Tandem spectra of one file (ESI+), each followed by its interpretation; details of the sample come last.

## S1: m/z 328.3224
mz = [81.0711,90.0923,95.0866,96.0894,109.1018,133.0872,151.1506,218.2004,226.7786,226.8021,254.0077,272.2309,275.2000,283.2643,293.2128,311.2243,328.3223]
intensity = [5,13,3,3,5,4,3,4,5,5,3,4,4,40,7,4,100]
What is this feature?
Precursor loses C2H7N to 283.2643. Best ion formula, uncertain: C20H42NO2+. This spectrum alone may not be enough to confirm it. Estimated probability 0.84. The spectrum may be mixed. RT = 2.4 min Energy setting: 25.
Candidates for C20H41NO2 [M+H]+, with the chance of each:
  2-(dimethylamino)ethyl hexadecanoate, CCCCCCCCCCCCCCCC(=O)OCCN(C)C 18%
  1-(dimethylamino)ethyl hexadecanoate, CCCCCCCCCCCCCCCC(=O)OC(C)N(C)C 5%
  N-ethyl-N-(2-hydroxyethyl)hexadecanamide, CCCCCCCCCCCCCCCC(=O)N(CC)CCO 4%
  not listed 73%

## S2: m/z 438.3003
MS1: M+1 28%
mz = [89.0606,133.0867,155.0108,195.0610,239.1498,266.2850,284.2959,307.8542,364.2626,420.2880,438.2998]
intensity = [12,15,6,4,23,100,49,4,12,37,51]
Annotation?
The ion is C21H45NO6P+. RT = 2.5 min Energy setting: 25.

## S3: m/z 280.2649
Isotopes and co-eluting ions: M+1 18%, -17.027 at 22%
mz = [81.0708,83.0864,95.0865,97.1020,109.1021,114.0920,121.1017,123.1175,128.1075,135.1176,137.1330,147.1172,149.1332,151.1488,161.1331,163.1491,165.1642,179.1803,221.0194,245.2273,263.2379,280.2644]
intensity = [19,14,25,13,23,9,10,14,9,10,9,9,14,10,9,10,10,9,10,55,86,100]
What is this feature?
The ion is C18H34NO+. Estimated probability 1.00. RT = 2.5 min Energy setting: 25.

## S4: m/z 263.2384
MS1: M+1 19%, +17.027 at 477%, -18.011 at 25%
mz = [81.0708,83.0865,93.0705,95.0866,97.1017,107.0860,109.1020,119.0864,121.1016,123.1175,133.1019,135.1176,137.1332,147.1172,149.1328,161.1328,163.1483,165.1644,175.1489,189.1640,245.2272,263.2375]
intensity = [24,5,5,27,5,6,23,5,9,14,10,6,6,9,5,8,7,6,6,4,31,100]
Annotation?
By mass alone: 133.1019 C10H13+, 123.1175 C9H15+, 109.1020 C8H13+, 95.0866 C7H11+, 81.0708 C6H9+. RT = 2.5 min Energy setting: 25.

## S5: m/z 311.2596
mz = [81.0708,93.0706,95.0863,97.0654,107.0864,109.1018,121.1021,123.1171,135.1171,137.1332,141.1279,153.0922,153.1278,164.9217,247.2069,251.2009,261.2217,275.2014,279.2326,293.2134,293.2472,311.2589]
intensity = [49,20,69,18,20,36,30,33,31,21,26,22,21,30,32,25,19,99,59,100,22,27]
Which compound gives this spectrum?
The ion is C19H35O3+. A better scan would help confirm this. Estimated probability 0.97. The spectrum may be mixed. RT = 2.5 min Energy setting: 25.

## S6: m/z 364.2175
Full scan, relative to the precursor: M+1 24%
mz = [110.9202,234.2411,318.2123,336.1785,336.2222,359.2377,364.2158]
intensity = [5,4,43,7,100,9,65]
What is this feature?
Precursor loses CH2O2 to 318.2123. Tentative formulas, best first: C17H34NO5S+ 0.55. Top candidate: [M+H]+ of C17H33NO5S. RT = 2.6 min Energy setting: 25.

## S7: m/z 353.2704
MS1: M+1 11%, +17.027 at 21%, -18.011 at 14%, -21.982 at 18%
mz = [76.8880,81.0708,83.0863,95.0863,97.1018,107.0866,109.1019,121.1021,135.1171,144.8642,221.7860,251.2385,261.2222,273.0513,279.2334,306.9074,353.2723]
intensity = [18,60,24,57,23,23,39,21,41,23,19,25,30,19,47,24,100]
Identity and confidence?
A weak lead: MG 18:3, C21H36O4, [M+H]+. Estimated probability 0.66. RT = 2.6 min Energy setting: 25.

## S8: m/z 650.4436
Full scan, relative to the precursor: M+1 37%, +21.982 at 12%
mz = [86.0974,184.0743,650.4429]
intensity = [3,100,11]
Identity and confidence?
A weak lead: PC 25:1;O, C33H64NO9P, [M+H]+. Estimated probability 0.54. RT = 2.6 min Energy setting: 25.

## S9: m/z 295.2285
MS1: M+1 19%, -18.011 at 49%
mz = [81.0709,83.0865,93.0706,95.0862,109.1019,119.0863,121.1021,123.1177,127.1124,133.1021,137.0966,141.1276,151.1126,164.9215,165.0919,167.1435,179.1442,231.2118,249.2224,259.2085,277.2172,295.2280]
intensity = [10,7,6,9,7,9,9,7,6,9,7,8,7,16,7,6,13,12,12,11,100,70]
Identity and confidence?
Precursor loses 2 H2O to 259.2085. The ion is C18H31O3+. RT = 2.7 min Energy setting: 25.

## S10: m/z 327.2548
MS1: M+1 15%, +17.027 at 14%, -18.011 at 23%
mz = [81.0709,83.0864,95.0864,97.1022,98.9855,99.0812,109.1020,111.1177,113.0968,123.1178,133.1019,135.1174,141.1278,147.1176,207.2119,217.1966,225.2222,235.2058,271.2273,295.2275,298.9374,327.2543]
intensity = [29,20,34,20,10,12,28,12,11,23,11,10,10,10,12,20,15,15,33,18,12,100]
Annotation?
The ion is C19H35O4+. A better scan would help confirm this. Estimated probability 0.95. RT = 2.7 min Energy setting: 25.

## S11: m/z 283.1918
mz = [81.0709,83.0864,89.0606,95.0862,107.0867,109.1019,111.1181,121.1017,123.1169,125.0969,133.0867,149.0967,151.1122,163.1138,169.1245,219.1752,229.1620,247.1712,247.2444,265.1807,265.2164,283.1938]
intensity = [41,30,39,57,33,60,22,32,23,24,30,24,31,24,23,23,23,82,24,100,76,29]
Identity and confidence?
Precursor loses 2 H2O to 247.1712. C16H27O4+; most likely C16H26O4 as [M+H]+. No structure assigned. Estimated probability 0.74. The spectrum may be mixed. RT = 2.7 min Energy setting: 25.

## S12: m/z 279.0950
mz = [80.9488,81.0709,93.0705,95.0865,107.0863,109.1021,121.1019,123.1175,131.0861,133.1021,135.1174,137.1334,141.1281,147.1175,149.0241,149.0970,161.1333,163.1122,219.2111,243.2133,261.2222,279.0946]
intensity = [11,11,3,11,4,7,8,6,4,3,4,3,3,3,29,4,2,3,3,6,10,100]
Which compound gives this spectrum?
By mass alone: 95.0865 C7H11+, 93.0705 C7H9+, 81.0709 C6H9+. The spectrum may be mixed. RT = 2.7 min Energy setting: 25.

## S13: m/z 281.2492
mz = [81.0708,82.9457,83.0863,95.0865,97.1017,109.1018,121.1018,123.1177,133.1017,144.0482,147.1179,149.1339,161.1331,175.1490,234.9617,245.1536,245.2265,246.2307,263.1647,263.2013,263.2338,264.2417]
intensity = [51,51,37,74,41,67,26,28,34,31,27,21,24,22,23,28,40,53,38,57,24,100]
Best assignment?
The ion is C18H33O2+. The spectrum may be mixed. RT = 2.7 min Energy setting: 25.

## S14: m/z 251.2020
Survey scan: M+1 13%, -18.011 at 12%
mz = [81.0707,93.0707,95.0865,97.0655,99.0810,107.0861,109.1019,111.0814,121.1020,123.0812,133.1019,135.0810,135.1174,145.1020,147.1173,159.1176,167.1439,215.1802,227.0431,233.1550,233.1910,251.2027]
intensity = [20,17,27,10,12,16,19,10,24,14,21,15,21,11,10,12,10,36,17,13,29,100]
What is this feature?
The ion is C16H27O2+. Estimated probability 1.00. RT = 2.8 min Energy setting: 25.

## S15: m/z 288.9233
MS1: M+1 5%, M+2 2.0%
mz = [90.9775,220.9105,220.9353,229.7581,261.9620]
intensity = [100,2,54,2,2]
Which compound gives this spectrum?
Likely inorganic or metal-containing ion. Estimated probability 0.65. RT = 2.8 min Energy setting: 25.

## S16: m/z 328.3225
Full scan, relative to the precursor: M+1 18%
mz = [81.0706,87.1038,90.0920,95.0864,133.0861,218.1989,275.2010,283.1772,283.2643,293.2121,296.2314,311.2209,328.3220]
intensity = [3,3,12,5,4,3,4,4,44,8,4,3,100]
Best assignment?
The ion is C20H42NO2+. RT = 2.8 min Energy setting: 25.

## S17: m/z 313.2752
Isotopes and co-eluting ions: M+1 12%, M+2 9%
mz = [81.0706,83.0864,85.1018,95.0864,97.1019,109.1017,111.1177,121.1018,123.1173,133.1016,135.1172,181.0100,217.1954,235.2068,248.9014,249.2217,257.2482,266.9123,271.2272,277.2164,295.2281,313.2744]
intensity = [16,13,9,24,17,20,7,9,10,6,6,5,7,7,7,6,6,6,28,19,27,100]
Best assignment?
The ion is C19H37O3+. May be an in-source fragment. Estimated probability 0.99. RT = 2.8 min Energy setting: 25.

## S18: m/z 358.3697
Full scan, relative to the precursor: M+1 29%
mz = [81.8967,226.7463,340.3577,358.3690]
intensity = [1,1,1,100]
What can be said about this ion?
Best ion formula, uncertain: C22H48NO2+. RT = 2.8 min Energy setting: 25.

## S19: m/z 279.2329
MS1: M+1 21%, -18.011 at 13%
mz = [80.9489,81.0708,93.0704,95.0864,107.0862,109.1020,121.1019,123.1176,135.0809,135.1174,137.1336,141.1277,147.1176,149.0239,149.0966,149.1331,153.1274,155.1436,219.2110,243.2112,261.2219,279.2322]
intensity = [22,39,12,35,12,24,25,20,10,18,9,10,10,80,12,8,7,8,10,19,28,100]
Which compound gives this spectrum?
The ion is C18H31O2+. Class: Fatty Acyls. Estimated probability 1.00. RT = 2.9 min Energy setting: 25.

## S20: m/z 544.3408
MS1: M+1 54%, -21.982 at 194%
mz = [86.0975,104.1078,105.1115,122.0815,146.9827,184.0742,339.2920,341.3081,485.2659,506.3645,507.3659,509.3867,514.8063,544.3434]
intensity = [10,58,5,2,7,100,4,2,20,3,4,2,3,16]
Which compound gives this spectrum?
A weak lead: LPC 20:4, C28H50NO7P, [M+H]+. Estimated probability 0.58. RT = 2.9 min Energy setting: 25.

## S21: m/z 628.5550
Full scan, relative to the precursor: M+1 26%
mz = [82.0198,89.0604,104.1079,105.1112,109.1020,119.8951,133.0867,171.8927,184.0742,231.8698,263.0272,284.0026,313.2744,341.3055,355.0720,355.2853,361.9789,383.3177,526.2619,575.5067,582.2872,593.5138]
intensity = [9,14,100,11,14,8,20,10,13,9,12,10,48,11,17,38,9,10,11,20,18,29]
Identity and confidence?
Best ion formula, uncertain: C37H74NO6+. A better scan would help confirm this. RT = 2.9 min Energy setting: 25.

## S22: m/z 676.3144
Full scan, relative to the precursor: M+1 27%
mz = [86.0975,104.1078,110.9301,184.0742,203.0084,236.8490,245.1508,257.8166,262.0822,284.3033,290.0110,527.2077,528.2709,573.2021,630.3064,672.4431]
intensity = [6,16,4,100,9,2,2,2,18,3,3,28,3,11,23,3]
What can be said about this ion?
By mass alone: 104.1078 C5H14NO+, 86.0975 C5H12N+. Commonly read as 104.1078 (choline), though other structures fit. RT = 2.9 min Energy setting: 25.

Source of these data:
Organism: Mus musculus
Acquired on: Thermo Q Exactive Plus Orbitrap
Material: liver
Time: 16 weeks
Treatment: high-fat diet
Method: positive mode, reversed phase C18
Genotype: wild type
Sample: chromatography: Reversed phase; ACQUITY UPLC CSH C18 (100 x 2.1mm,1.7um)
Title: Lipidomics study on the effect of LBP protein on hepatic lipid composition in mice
